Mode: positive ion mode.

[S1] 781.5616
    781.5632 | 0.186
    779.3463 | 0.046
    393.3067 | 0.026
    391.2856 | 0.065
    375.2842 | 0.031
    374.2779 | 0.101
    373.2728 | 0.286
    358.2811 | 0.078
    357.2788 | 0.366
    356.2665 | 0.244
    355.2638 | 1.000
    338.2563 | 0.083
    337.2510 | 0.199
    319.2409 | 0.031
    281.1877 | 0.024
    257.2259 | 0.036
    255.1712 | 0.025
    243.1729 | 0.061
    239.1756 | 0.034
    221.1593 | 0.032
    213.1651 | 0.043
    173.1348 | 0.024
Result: The ion is C48H77O8+. A better scan would help confirm this. tR 319 s.
Assigned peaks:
  213.1651 C16H21+
  355.2638 C24H35O2+
  357.2788 C24H37O2+
  391.2856 C24H39O4+
  781.5632 C48H77O8+ precursor
Structure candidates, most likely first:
  7alpha-hydroxy-3-oxo-5beta-cholan-24-oate, CC(CCC(=O)O)C1CCC2C3C(O)CC4CC(=O)CCC4(C)C3CCC12C as [2M+H]+: 9%
  CC(CCC(=O)O)C1CCC2C3C(O)CC4CC(OC(=O)CCC(C)C5CCC6C7C(O)CC8CC(O)CCC8(C)C7CC(=O)C56C)CCC4(C)C3CCC12C as [M+H]+: 5%
  12alpha-hydroxy-3-oxo-5beta-cholan-24-oate, CC(CCC(=O)O)C1CCC2C3CCC4CC(=O)CCC4(C)C3CC(O)C12C as [2M+H]+: 4%
  something else: 82%

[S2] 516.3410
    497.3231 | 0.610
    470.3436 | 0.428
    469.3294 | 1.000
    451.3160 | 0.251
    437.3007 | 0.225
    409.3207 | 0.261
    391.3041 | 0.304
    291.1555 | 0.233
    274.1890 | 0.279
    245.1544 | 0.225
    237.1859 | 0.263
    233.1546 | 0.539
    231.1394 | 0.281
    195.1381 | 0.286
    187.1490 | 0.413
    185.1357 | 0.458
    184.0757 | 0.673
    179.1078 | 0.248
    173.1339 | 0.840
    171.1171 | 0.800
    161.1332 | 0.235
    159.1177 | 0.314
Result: Small ions: 173.1339 C13H17+, 171.1171 C13H15+, 161.1332 C12H17+, 159.1177 C12H15+. No formula scored well. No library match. tR 320 s.

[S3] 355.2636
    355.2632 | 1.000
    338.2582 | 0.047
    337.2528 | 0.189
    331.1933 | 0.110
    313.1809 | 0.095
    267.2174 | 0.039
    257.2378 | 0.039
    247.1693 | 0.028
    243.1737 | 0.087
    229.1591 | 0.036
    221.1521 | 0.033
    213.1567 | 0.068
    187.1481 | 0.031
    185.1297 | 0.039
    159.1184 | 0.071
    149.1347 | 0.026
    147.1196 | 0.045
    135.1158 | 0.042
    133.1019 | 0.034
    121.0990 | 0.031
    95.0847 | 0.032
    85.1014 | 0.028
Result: The ion is C24H35O2+. Possibly formed in the source. tR 320 s.

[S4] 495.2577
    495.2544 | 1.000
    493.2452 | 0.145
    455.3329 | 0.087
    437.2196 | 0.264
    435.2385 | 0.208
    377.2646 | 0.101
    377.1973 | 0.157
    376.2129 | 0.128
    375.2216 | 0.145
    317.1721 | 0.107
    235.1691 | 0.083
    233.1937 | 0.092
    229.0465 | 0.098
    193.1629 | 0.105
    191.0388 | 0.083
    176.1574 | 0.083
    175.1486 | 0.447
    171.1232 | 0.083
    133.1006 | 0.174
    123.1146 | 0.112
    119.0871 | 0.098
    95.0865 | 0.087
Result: Losses from the precursor: C2H4O2 to 435.2385. Small ions: 95.0865 C7H11+. No formula scored well. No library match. tR 322 s.

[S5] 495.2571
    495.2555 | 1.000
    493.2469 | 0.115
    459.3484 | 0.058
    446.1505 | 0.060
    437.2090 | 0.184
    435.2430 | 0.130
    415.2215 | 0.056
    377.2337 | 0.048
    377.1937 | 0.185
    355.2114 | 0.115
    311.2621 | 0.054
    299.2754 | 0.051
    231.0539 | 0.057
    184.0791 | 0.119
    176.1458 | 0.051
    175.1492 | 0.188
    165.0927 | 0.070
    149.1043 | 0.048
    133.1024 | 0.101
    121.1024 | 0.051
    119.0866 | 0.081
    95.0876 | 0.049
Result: Ion formula probably C24H40NaO9+. tR 323 s.

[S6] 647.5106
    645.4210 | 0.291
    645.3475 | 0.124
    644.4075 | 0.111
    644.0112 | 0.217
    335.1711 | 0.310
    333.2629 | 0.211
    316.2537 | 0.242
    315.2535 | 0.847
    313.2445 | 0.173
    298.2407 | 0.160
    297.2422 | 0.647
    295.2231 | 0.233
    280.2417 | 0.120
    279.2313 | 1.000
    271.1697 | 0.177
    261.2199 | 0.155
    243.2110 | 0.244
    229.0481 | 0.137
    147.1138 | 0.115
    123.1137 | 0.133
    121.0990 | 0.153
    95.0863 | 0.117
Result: Ion formula probably C36H71O9+. A better scan would help confirm this. tR 323 s.

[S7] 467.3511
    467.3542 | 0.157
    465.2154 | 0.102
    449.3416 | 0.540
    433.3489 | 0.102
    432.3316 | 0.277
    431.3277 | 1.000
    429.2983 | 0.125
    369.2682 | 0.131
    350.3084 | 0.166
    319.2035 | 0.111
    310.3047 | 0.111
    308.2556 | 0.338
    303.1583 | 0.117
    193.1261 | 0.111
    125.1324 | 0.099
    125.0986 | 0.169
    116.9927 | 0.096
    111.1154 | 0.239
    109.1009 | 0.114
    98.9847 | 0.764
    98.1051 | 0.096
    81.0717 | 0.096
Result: Ion formula probably C31H47O3+. A better scan would help confirm this. Some main peaks are unassigned, so the spectrum may be mixed. tR 324 s.

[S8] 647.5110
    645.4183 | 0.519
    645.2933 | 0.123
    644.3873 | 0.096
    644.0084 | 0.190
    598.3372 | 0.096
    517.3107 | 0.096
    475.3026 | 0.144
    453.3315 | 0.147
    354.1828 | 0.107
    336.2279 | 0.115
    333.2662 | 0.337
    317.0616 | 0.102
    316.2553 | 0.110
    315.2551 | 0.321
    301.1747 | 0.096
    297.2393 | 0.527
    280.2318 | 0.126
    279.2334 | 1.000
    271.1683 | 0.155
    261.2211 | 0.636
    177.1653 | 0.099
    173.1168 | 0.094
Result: Ion formula probably C36H71O9+. tR 324 s.

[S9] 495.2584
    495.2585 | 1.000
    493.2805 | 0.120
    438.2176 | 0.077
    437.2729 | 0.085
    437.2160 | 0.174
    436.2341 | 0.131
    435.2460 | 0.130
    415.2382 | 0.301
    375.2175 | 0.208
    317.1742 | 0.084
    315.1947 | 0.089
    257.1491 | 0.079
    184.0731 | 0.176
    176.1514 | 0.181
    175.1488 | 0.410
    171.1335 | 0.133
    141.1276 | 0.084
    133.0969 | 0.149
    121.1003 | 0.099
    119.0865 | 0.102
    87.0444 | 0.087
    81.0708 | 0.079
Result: Losses from the precursor: C6H12O6 to 315.1947. Small ions: 133.0969 C5H13N2O2+, 119.0865 C9H11+, 87.0444 C4H7O2+, 81.0708 C6H9+. No formula scored well. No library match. tR 325 s.

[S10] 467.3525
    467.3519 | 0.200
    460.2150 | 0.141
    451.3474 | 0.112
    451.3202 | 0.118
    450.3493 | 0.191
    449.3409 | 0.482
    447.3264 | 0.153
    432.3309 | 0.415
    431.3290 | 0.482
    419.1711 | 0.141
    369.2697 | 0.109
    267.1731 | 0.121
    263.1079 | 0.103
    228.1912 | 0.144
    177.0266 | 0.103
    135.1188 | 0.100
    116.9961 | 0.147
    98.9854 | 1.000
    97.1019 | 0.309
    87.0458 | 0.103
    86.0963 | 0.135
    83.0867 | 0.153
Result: Small ions: 97.1019 C7H13+, 86.0963 C5H12N+. No formula scored well. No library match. tR 326 s.

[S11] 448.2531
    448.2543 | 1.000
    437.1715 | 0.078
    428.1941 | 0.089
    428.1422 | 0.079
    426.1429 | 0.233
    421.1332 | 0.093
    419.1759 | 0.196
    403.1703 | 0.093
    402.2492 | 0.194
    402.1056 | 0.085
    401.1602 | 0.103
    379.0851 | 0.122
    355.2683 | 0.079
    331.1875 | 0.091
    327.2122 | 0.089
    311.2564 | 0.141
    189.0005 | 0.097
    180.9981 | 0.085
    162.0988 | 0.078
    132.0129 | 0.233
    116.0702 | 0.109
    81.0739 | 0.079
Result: Losses from the precursor: CH2O2 to 402.2492. No formula scored well. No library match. tR 326 s.

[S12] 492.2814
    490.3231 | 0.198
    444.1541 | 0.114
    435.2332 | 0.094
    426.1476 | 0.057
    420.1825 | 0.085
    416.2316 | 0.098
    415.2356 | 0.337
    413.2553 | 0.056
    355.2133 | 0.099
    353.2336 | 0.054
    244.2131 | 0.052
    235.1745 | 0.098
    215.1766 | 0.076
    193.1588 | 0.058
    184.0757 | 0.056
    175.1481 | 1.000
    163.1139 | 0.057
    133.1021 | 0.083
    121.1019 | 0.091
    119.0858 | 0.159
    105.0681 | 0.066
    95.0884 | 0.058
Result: Likely formula C23H38O10 ([M+NH4]+, ion C23H42NO10+). Likely class: Carboxylic acids and derivatives. tR 326 s.
Assigned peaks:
  119.0858 C9H11+
  121.1019 C9H13+
  133.1021 C10H13+
  175.1481 C13H19+
  184.0757 C12H10NO+
  193.1588 C13H21O+
  353.2336 C20H33O5+
  355.2133 C19H31O6+
  413.2553 C22H37O7+ (CH5NO3 lost)
  415.2356 C21H35O8+ (C2H7NO2 lost)
Structure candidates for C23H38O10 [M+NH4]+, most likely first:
  (4,6,7,9-tetraacetyloxy-5-propyldecan-2-yl) acetate, CCCC(C(CC(C)OC(C)=O)OC(C)=O)C(OC(C)=O)C(CC(C)OC(C)=O)OC(C)=O: 9%
  CCCC(CC(CC(CC(CC(C)OC(C)=O)OC(C)=O)OC(C)=O)OC(C)=O)OC(C)=O (in silico): 5%
  something else: 86%

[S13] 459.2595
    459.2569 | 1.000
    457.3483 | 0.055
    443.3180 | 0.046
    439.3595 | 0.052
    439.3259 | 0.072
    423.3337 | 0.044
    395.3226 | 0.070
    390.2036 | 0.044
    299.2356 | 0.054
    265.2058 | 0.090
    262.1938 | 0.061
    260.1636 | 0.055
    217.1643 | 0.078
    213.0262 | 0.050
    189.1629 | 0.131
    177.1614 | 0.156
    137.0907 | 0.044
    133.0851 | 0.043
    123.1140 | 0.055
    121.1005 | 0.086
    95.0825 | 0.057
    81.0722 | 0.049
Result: No formula scored well. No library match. tR 326 s.

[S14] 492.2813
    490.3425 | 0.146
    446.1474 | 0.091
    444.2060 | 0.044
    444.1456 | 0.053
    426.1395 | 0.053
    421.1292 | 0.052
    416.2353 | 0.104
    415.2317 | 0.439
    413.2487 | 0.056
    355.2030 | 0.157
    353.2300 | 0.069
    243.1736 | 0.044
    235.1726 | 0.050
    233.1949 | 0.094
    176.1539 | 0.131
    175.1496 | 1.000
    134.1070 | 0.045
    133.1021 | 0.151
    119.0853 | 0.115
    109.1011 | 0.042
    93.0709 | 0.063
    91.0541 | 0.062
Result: Likely formula C23H38O10 ([M+NH4]+, ion C23H42NO10+). A better scan would help confirm this. tR 327 s.
Assigned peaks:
  91.0541 C7H7+
  93.0709 C7H9+
  109.1011 C8H13+
  119.0853 C9H11+
  133.1021 C10H13+
  175.1496 C13H19+

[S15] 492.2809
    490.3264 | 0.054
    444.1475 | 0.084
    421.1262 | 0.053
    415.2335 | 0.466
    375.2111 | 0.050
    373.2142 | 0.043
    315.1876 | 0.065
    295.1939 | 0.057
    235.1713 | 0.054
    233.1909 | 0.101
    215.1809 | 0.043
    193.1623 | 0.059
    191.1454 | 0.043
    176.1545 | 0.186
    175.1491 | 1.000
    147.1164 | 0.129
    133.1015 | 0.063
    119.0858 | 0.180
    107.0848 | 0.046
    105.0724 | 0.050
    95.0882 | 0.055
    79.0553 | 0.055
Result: Likely formula C23H38O10 ([M+NH4]+, ion C23H42NO10+). A better scan would help confirm this. tR 328 s.
Assigned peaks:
  79.0553 C6H7+
  119.0858 C9H11+
  133.1015 C10H13+
  175.1491 C13H19+
  215.1809 C16H23+
  233.1909 C16H25O+
  415.2335 C21H35O8+ (C2H7NO2 lost)

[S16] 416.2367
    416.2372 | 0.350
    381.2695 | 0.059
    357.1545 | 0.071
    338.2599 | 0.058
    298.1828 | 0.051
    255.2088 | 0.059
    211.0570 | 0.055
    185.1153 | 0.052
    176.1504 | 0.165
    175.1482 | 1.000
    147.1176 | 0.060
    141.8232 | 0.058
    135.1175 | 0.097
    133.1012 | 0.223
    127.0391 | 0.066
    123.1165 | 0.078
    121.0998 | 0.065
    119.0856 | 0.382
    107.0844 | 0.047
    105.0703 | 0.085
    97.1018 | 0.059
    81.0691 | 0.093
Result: Ion formula probably C23H34N3O2S+. tR 328 s.
Assigned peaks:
  97.1018 C7H13+
  105.0703 C8H9+
  119.0856 C9H11+
  123.1165 C9H15+
  133.1012 C10H13+
  135.1175 C10H15+
  147.1176 C11H15+
  175.1482 C13H19+
  255.2088 C14H27N2O2+
  338.2599 C22H32N3+ (CH2O2S lost)
  416.2372 C23H34N3O2S+ precursor

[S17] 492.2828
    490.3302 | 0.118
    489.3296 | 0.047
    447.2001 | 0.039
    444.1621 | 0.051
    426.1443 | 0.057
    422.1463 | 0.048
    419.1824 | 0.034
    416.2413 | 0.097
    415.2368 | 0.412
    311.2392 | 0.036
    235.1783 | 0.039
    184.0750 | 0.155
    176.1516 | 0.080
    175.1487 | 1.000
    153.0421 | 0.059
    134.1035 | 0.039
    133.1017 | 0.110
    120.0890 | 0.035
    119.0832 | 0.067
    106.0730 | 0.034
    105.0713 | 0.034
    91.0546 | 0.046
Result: Likely formula C23H38O10 ([M+NH4]+, ion C23H42NO10+). A better scan would help confirm this. tR 330 s.
Assigned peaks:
  91.0546 C7H7+
  133.1017 C10H13+
  175.1487 C13H19+

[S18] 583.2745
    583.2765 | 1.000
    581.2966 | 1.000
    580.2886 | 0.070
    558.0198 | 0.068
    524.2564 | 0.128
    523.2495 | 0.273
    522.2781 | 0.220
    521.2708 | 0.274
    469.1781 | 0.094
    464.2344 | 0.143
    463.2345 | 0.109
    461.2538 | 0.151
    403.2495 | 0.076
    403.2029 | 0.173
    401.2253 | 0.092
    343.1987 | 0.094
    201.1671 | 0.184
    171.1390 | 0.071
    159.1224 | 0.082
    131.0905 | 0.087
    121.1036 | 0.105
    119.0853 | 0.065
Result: Ion formula probably C27H44NaO12+. A better scan would help confirm this. tR 330 s.

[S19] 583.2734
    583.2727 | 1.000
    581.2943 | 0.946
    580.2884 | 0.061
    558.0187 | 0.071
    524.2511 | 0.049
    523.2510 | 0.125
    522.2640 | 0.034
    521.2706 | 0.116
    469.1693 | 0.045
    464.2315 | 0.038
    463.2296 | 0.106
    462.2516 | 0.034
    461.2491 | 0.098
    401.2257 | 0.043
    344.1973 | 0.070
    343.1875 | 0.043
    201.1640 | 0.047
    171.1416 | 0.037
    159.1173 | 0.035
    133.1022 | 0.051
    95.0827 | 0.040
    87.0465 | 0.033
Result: Ion formula probably C27H44NaO12+. A better scan would help confirm this. tR 331 s.

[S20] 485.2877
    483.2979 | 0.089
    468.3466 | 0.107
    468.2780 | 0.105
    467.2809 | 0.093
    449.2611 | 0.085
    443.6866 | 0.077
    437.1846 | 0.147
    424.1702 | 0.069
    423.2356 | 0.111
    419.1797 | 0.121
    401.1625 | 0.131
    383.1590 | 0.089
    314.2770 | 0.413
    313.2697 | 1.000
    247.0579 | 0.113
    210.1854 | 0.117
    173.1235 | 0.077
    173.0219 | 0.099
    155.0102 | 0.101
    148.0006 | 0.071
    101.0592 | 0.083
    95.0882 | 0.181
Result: Ion formula probably C22H46O9P+. tR 331 s.

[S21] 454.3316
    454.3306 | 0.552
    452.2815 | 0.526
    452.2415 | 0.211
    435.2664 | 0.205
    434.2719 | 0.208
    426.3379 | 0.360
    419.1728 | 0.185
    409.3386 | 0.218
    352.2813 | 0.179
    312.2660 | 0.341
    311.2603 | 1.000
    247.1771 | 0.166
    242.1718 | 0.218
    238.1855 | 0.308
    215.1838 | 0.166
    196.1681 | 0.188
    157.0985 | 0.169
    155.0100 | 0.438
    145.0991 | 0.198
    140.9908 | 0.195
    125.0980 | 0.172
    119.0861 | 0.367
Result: Losses from the precursor: CO to 426.3379. Small ions: 119.0861 C9H11+. No formula scored well. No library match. tR 332 s.

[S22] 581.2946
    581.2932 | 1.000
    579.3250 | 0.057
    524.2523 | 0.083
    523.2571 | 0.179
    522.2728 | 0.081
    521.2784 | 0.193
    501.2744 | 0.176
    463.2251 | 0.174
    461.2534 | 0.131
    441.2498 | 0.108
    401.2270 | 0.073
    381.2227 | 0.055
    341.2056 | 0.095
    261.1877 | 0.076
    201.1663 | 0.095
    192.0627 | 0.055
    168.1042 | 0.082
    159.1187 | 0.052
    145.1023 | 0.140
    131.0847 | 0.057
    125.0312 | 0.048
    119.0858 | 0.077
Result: Ion formula probably C28H46NaO11+. A better scan would help confirm this. tR 332 s.

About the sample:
Source: Homo sapiens
Instrument: maXis impact HD
Sample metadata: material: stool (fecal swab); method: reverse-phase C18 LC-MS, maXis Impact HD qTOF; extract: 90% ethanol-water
Dataset: American Gut Phase 1 - Metabolomics
